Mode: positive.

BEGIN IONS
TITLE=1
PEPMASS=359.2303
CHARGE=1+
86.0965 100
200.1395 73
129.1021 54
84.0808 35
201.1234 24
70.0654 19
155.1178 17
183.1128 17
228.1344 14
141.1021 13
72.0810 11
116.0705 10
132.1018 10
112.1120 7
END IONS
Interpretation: Tentatively Asn-Leu-Ile, CCC(C)C(NC(=O)C(CC(C)C)NC(=O)C(N)CC(N)=O)C(=O)O or a related isomer (C16H30N4O5, [M+H]+). Class: Polypeptides. It comes off at 2.5 min.
Annotated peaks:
70.0654 C4H8N+
72.0810 C4H10N+
84.0808 C5H10N+
86.0965 C5H12N+
112.1120 C7H14N+
116.0705 C5H10NO2+
129.1021 C6H13N2O+
132.1018 C6H14NO2+
141.1021 C7H13N2O+
155.1178 C8H15N2O+
183.1128 C9H15N2O2+ (C7H16N2O3 lost)
200.1395 C9H18N3O2+ (C7H13NO3 lost)
201.1234 C9H17N2O3+ (C7H14N2O2 lost)
228.1344 C10H18N3O3+ (C6H13NO2 lost)

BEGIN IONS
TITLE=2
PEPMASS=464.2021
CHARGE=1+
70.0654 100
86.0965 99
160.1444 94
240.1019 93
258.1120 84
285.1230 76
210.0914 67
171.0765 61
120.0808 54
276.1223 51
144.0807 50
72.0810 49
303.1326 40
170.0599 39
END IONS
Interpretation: Ion C22H30N3O8+, likely [M+H]+ of C22H29N3O8; structure open. A better scan would help confirm this. It comes off at 2.5 min.
Annotated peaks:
70.0654 C4H8N+
72.0810 C4H10N+
86.0965 C5H12N+
120.0808 C8H10N+
144.0807 C10H10N+
160.1444 C7H18N3O+
170.0599 C11H8NO+
171.0765 C7H11N2O3+
210.0914 C14H12NO+
240.1019 C15H14NO2+
258.1120 C15H16NO3+
276.1223 C15H18NO4+ (C7H12N2O4 lost)
285.1230 C16H17N2O3+ (C6H13NO5 lost)
303.1326 C16H19N2O4+ (C6H11NO4 lost)
Ranked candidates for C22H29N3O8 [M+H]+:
O=C(CNC(Cc1c[nH]c2ccccc12)C(=O)N1CCCC1C(=O)O)C(O)C(O)C(O)CO (in silico) 0.07
NC(Cc1cn(C2OC(CO)C(O)C(O)C2O)c2ccccc12)C(=O)N1CCCC1C(=O)O (in silico) 0.03
other 0.90

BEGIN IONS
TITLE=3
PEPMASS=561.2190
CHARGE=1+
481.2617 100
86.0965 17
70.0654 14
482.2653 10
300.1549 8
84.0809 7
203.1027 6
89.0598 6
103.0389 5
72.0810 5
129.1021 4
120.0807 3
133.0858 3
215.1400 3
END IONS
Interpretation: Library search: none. No formula scored well. Losses from the precursor: SO3 to 481.2617. By mass alone: 103.0389 C4H7O3+, 89.0598 C4H9O2+, 86.0965 C5H12N+, 84.0809 C5H10N+, 70.0654 C4H8N+. Possible markers: 86.0965 (leucine or isoleucine immonium). It comes off at 2.5 min.

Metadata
Organism or sample type: Homo sapiens
Instrument: Q Exactive
Study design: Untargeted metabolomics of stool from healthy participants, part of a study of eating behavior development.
Material: stool
Extract: ethanol-water (9:1)
Clinical group: healthy
Method: C18 RP-UHPLC, Q Exactive, positive mode
Study: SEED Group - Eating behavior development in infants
Tags: Metabolomics
